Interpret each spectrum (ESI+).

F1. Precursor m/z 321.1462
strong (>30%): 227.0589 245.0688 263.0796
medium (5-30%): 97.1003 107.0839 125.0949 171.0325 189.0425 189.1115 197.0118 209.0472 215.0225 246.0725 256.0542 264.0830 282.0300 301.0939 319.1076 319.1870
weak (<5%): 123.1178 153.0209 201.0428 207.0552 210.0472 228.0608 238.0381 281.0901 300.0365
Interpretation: Candidate ion formulas, none certain: C16H21N2O5+ 0.22. Low-mass fragments fit 97.1003 C7H13+. Retention time: 347 s.

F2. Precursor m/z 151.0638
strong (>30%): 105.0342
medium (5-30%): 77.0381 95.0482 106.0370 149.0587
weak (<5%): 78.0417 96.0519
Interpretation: C6H7N4O+; most likely C6H6N4O as [M+H]+. No structure assigned. A better scan would help confirm this. Retention time: 359 s.

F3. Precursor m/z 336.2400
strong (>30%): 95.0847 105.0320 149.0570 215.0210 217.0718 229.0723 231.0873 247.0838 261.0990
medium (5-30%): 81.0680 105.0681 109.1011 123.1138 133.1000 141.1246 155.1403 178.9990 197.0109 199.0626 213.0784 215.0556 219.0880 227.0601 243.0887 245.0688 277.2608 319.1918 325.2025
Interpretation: Reads as calcium adduct ion (CaC15H38NO4+). Retention time: 370 s.

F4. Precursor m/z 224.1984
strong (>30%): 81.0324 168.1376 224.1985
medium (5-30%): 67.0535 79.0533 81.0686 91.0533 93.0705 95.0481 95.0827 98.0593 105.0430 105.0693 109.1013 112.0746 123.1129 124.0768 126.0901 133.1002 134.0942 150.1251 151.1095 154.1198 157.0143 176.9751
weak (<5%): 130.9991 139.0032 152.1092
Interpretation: Not annotated. Retention time: 375 s.

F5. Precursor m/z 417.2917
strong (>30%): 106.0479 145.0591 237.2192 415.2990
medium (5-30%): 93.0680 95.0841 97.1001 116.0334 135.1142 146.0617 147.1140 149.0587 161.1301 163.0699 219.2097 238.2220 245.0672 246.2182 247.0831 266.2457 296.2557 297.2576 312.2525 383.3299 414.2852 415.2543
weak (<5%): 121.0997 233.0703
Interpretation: C21H41N2O6+; most likely C21H40N2O6 as [M+H]+. No structure assigned. Retention time: 376 s.

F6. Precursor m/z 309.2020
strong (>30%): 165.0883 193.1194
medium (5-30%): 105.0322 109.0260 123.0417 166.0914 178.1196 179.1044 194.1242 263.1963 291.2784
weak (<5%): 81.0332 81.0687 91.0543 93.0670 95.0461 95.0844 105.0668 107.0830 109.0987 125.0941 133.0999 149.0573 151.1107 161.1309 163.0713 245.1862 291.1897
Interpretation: Candidate ion formulas, none certain: C13H29N2O6+ 0.76. If right, neutral C13H28N2O6, [M+H]+. Retention time: 383 s.

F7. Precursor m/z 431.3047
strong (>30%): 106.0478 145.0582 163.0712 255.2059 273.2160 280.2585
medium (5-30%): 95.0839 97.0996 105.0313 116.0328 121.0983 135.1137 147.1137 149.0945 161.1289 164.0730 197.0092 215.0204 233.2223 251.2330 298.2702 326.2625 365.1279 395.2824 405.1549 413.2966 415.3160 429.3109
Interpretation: Low-mass fragments fit 116.0328 C4H6NO3+, 97.0996 C7H13+. Retention time: 392 s.

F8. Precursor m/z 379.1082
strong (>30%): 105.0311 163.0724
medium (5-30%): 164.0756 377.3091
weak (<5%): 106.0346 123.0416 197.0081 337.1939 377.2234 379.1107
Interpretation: Candidate ion formulas, none certain: C16H19N4O5S+ 0.13. Retention time: 396 s.

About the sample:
Sample origin: Homo sapiens
MS platform: impact
Study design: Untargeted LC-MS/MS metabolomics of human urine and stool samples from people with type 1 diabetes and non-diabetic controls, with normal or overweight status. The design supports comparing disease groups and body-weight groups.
Material: Urine
Method: C18 RP-UHPLC, positive mode, Bruker Maxis Impact
Data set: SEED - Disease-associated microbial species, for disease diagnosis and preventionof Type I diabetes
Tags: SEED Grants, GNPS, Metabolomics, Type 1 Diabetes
